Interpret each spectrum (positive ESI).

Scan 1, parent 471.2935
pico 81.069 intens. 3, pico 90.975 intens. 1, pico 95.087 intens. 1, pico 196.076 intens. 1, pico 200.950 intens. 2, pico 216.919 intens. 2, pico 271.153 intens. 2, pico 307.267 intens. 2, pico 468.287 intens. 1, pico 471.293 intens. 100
Best ion formula, uncertain: C25H43O8+. This scan alone may not settle the call. It comes off at 475 s.

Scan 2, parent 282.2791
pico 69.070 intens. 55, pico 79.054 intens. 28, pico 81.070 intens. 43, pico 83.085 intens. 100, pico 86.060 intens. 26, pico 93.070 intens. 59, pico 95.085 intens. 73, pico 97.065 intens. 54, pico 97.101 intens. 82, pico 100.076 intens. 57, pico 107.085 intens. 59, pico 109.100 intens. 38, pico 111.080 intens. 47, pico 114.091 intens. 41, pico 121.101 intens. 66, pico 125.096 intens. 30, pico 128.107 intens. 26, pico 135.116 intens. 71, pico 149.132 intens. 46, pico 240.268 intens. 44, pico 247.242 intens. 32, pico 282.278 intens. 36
Tentatively the lipid FA 18:1 amide (C18H35NO, [M+H]+). (p = 0.51). It comes off at 477 s.
Peaks:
- 282.278 C18H36NO+ precursor
- 247.242 C18H31+ loss of H2O + NH3
- 240.268 C16H34N+ loss of C2H2O
- 149.132 C11H17+
- 135.116 C10H15+
- 128.107 C7H14NO+
- 125.096 C8H13O+
- 121.101 C9H13+
- 114.091 C6H12NO+
- 111.080 C7H11O+
- 109.100 C8H13+
- 107.085 C8H11+
- 100.076 C5H10NO+
- 97.101 C7H13+
- 97.065 C6H9O+
- 95.085 C7H11+
- 93.070 C7H9+
- 86.060 C4H8NO+
- 83.085 C6H11+
- 81.070 C6H9+
- 79.054 C6H7+
- 69.070 C5H9+

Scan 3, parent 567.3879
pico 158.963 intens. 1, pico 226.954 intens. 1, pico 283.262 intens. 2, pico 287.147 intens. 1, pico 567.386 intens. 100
Likely formula C30H56O8 ([M+Na]+, ion C30H56NaO8+). (p = 0.78). It comes off at 485 s.
Chance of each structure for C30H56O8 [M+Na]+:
- 47% CCCCCC=CCC=CCCCCCCCC(=O)OCCOCCOCCOCCOCCOCCO
- 7% C=C(C)C(=O)OCCOCCOCCOCCOCCOC(=O)CCCCCCCCCCCCCCC
- 46% other
Peaks:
- 567.386 C30H56NaO8+ precursor
- 287.147 C12H24NaO6+
- 283.262 C18H35O2+

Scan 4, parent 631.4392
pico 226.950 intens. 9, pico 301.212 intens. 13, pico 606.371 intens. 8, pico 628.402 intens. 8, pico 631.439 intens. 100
Best ion formula, uncertain: C32H64NaO10+. Another ion of the same compound would help confirm this. It comes off at 499 s.

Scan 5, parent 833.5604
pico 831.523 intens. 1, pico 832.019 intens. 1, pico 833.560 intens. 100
Best ion formula, uncertain: C42H82NaO14+. Another ion of the same compound would help confirm this. It comes off at 499 s.

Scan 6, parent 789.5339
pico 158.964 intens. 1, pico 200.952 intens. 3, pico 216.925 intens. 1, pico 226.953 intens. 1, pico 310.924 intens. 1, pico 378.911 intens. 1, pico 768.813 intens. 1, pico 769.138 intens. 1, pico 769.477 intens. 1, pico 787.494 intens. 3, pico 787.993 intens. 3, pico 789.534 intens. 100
Best ion formula, uncertain: C40H78NaO13+. Another ion of the same compound would help confirm this. It comes off at 501 s.

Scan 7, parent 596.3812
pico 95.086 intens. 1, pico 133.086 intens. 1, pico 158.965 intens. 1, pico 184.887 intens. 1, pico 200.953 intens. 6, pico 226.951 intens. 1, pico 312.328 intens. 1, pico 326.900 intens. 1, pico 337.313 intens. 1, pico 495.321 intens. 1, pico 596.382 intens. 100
Small ions: 133.086 C6H13O3+, 95.086 C7H11+. It comes off at 522 s.

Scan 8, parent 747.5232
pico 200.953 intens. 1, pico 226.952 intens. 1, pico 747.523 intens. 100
Best ion formula, uncertain: C38H76NaO12+. This scan alone may not settle the call. It comes off at 529 s.

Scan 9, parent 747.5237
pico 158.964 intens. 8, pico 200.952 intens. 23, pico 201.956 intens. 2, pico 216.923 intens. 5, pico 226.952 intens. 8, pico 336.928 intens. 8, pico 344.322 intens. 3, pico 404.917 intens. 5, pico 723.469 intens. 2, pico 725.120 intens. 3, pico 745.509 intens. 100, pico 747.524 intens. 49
Best ion formula, uncertain: C38H76NaO12+. This scan alone may not settle the call. It comes off at 531 s.

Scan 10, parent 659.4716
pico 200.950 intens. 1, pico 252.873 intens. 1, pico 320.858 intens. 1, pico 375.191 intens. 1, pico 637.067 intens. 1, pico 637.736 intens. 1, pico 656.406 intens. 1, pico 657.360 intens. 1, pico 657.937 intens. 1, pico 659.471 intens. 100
Best ion formula, uncertain: C34H68NaO10+. Another ion of the same compound would help confirm this. It comes off at 532 s.

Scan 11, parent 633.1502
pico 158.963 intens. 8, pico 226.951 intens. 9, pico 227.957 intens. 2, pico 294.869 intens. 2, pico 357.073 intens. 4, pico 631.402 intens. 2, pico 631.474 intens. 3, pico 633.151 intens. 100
Best ion formula, uncertain: C33H31Cl2N4O3S+. This scan alone may not settle the call. (p = 0.68). It comes off at 534 s.
Chance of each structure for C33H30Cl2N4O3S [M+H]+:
- 8% Cc1cc(C)c(C2C(C#N)=C(N)N(c3ccc(Cl)c([N+](=O)[O-])c3)C3=C2C(=O)CC(C)(C)C3)cc1CSc1ccc(Cl)cc1
- 4% Cc1cc(CSc2ccc(Cl)cc2)c(C)c(C2C(C#N)=C(N)N(c3cc([N+](=O)[O-])ccc3Cl)C3=C2C(=O)CC(C)(C)C3)c1
- 4% Cc1cc(C)c(C2C(C#N)=C(N)N(c3cc([N+](=O)[O-])ccc3Cl)C3=C2C(=O)CC(C)(C)C3)cc1CSc1ccc(Cl)cc1
- 3% Cc1cc(C)c(C2C(C#N)=C(N)N(c3ccc(Cl)cc3[N+](=O)[O-])C3=C2C(=O)CC(C)(C)C3)cc1CSc1ccc(Cl)cc1
- 3% Cc1cc(CSc2ccc(Cl)cc2)c(C)c(C2C(C#N)=C(N)N(c3ccc(Cl)c([N+](=O)[O-])c3)C3=C2C(=O)CC(C)(C)C3)c1
- 78% other

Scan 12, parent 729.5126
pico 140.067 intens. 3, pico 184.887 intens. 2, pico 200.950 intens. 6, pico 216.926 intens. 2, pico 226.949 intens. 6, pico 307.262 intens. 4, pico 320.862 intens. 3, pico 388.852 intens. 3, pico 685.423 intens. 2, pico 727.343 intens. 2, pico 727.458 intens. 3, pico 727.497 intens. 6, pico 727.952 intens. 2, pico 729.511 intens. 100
Best ion formula, uncertain: C38H74NaO11+. Another ion of the same compound would help confirm this. It comes off at 536 s.

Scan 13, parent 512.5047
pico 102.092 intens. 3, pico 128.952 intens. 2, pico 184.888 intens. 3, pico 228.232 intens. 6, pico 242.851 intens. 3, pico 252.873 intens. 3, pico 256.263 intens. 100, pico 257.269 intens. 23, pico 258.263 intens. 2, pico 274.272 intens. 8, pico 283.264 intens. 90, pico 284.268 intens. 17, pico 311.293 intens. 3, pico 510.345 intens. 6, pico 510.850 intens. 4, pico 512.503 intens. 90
Ion formula C32H66NO3+; adduct and structure open. This scan alone may not settle the call. (p = 0.96). It comes off at 544 s.
Peaks:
- 512.503 C32H66NO3+ precursor
- 283.264 C18H35O2+
- 256.263 C16H34NO+
- 228.232 C14H30NO+

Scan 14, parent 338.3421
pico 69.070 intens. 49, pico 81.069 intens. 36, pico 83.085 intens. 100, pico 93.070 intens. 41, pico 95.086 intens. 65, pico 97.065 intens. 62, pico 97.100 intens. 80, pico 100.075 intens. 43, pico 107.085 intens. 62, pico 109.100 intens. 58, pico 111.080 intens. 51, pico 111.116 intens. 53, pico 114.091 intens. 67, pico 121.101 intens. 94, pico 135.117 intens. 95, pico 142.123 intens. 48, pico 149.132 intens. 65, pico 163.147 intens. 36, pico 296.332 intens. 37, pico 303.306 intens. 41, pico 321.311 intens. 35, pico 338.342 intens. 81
Likely formula C22H43NO ([M+H]+, ion C22H44NO+). Likely class: Fatty Acyls. (p = 0.96). It comes off at 550 s.
Peaks:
- 338.342 C22H44NO+ precursor
- 296.332 C20H42N+ loss of C2H2O
- 163.147 C12H19+
- 149.132 C11H17+
- 142.123 C8H16NO+
- 135.117 C10H15+
- 121.101 C9H13+
- 114.091 C6H12NO+
- 111.116 C8H15+
- 111.080 C7H11O+
- 109.100 C8H13+
- 107.085 C8H11+
- 100.075 C5H10NO+
- 97.100 C7H13+
- 97.065 C6H9O+
- 95.086 C7H11+
- 93.070 C7H9+
- 83.085 C6H11+
- 81.069 C6H9+
- 69.070 C5H9+

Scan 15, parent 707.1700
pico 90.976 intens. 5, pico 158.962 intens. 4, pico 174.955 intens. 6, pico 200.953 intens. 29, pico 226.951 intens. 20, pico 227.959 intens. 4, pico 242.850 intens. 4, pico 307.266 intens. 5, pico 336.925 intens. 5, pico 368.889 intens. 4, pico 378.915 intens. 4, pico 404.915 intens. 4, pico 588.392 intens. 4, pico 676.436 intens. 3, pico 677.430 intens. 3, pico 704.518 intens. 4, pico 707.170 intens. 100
Reads as siloxane background ion. This scan alone may not settle the call. (p = 0.92). It comes off at 564 s.

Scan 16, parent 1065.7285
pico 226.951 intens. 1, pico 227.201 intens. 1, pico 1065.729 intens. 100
Best ion formula, uncertain: C56H105O18+. Another ion of the same compound would help confirm this. It comes off at 569 s.

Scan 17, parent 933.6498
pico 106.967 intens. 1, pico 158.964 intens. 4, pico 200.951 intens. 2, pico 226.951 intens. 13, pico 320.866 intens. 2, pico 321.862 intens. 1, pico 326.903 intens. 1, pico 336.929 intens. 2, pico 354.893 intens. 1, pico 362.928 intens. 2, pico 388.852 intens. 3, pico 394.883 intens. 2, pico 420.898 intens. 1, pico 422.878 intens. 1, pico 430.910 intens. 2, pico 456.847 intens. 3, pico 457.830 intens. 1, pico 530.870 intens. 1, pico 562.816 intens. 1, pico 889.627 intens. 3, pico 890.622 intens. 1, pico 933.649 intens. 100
Best ion formula, uncertain: C48H94NaO15+. Another ion of the same compound would help confirm this. It comes off at 577 s.

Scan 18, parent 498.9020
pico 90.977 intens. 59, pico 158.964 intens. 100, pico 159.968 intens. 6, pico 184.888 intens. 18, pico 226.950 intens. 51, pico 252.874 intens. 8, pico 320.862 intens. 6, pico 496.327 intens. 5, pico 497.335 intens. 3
Likely salt cluster ion: C7H3O10F6Na6+. (p = 0.96). It comes off at 579 s.

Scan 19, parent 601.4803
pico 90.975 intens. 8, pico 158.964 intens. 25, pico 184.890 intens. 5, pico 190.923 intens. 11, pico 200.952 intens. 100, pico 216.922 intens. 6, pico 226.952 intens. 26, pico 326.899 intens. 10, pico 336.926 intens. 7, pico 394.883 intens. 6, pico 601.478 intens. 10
Best ion formula, uncertain: C36H66NaO5+. This scan alone may not settle the call. Much of the strong signal is not assigned to this ion. It comes off at 581 s.

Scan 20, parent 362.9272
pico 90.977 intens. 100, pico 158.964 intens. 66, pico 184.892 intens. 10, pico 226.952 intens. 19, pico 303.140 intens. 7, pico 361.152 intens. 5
Reads as inorganic or metal-containing ion. (p = 0.80). It comes off at 584 s.

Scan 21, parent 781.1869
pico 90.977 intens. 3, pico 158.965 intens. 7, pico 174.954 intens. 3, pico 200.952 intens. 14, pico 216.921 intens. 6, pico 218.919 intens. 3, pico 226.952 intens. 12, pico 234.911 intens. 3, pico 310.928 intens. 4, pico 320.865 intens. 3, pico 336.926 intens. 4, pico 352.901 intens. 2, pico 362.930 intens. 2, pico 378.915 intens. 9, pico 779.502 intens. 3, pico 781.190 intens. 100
Reads as siloxane background ion. This scan alone may not settle the call. (p = 0.90). It comes off at 590 s.

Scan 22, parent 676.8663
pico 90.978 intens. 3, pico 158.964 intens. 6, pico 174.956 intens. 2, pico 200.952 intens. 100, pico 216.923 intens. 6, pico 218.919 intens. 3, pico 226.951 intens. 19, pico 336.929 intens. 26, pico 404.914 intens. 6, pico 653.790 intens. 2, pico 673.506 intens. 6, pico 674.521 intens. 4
Reads as inorganic or metal-containing ion. (p = 0.80). It comes off at 590 s.

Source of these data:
Source given for the study: Marine Sediment
Acquired on: impact
Extract: 50% methanol
Material: marine reef sediment
Method: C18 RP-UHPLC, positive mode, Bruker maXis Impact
Title: SEED Sediment Samples Dec 2018
